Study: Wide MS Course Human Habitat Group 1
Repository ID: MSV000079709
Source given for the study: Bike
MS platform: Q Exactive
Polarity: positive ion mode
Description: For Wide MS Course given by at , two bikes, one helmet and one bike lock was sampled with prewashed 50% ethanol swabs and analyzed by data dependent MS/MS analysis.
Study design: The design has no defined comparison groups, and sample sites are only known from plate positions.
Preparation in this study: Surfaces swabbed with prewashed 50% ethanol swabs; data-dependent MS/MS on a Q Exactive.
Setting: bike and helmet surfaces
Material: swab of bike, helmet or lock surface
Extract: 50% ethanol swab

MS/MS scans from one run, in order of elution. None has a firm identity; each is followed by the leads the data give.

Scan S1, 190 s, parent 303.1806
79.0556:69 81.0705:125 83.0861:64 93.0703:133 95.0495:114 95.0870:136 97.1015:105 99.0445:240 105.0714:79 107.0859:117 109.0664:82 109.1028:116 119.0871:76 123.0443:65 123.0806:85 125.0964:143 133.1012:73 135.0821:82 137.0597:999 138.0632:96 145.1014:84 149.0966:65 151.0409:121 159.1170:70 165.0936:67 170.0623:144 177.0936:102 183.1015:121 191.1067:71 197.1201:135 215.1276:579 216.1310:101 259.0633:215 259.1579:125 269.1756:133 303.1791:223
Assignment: Best ion formula, uncertain: C15H27O6+. Another ion of the same compound would help confirm this. Confidence 0.68.
Peaks:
- m/z 303.1791 C15H27O6+ precursor
- m/z 215.1276 C11H19O4+
- m/z 191.1067 C12H15O2+
- m/z 183.1015 C10H15O3+
- m/z 159.1170 C12H15+
- m/z 149.0966 C10H13O+
- m/z 145.1014 C11H13+
- m/z 137.0597 C8H9O2+
- m/z 133.1012 C10H13+
- m/z 125.0964 C8H13O+
- m/z 123.0806 C8H11O+
- m/z 123.0443 C7H7O2+
- m/z 107.0859 C8H11+
- m/z 99.0445 C5H7O2+
- m/z 97.1015 C7H13+
- m/z 95.0495 C6H7O+
- m/z 93.0703 C7H9+
- m/z 83.0861 C6H11+
- m/z 81.0705 C6H9+

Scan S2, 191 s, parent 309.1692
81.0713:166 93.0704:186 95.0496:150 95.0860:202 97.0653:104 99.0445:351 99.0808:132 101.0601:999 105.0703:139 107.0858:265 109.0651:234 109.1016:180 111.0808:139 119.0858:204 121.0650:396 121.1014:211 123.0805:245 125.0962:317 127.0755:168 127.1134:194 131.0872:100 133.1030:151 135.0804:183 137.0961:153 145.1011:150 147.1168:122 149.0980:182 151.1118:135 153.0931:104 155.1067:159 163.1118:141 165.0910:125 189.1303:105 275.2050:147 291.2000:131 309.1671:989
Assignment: Candidate ion formulas, none certain: C17H25O5+, score 0.71. Assuming C17H25O5+: fragments: 165.0910 C10H13O2+, 163.1118 C11H15O+, 155.1067 C9H15O2+, 151.1118 C10H15O+, 147.1168 C11H15+, 145.1011 C11H13+, 137.0961 C9H13O+, 135.0804 C9H11O+, 127.0755 C7H11O2+, 125.0962 C8H13O+, 123.0805 C8H11O+, 121.0650 C8H9O+, 119.0858 C9H11+, 111.0808 C7H11O+, 109.1016 C8H13+, 109.0651 C7H9O+, 107.0858 C8H11+, 105.0703 C8H9+, 101.0601 C5H9O2+, 99.0808 C6H11O+, 99.0445 C5H7O2+, 97.0653 C6H9O+, 95.0860 C7H11+, 95.0496 C6H7O+, 93.0704 C7H9+. Neutral losses: C6H10O4 to 163.1118, C6H10O5 to 147.1168.

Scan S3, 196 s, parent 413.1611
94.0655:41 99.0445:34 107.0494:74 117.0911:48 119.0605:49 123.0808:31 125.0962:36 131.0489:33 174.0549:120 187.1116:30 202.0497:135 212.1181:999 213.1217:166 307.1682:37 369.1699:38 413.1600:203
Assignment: Candidate ion formulas, none certain: C24H21N4O3+, score 0.11. Small ions: 107.0494 C7H7O+.
